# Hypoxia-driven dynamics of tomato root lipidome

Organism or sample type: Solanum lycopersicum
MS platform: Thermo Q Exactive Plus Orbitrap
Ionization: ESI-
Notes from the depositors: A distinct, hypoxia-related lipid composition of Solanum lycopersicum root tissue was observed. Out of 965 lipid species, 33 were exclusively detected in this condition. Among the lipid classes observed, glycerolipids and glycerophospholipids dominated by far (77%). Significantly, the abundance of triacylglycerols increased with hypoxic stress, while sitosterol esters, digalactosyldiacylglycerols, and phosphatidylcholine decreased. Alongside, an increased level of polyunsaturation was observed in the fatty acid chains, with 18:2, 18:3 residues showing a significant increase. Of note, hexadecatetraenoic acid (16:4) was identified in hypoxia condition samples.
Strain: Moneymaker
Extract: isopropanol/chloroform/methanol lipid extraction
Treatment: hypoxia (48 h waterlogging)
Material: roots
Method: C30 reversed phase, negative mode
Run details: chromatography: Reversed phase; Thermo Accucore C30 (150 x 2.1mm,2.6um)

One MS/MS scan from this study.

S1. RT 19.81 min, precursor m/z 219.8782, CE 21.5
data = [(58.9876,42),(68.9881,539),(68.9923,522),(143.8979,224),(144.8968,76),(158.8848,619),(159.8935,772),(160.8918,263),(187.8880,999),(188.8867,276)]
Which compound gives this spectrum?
Reads as inorganic or metal-containing ion. (p = 0.80)
